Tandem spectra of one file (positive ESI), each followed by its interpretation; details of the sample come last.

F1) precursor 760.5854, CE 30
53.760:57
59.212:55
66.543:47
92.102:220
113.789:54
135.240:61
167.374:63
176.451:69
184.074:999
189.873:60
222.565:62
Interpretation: Ion C42H83NO8P+, likely [M+H]+ of C42H82NO8P; structure open. Likely class: Glycerophospholipids. Confidence 0.86. Retention 4.1 min.
Peak formulas, by exact mass: 184.074 C5H15NO4P+

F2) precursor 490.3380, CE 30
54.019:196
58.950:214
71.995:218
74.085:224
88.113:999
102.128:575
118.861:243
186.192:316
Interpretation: Small ions: 102.128 C6H16N+, 88.113 C5H14N+. The spectrum may be mixed. Retention 4.3 min.

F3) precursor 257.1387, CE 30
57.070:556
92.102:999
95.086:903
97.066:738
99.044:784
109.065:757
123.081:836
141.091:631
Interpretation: Best ion formula, uncertain: C13H21O5+. Another ion of the same compound would help confirm this. Confidence 0.86. The spectrum may be mixed. Retention 4.4 min.
Peak formulas, by exact mass: 57.070 C4H9+ | 95.086 C7H11+ | 97.066 C6H9O+ | 99.044 C5H7O2+ | 109.065 C7H9O+ | 123.081 C8H11O+ | 141.091 C8H13O2+

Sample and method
Source: Homo sapiens
Acquired on: Thermo Q Exactive Orbitrap
Sample: strain: A375; method: positive ion mode, C18 reversed phase; material: melanoma cells; extract: methanol; chromatography: Reversed phase; Phenomenex Kinetex C18 (30 x 2.1mm,1.7 um)
Title: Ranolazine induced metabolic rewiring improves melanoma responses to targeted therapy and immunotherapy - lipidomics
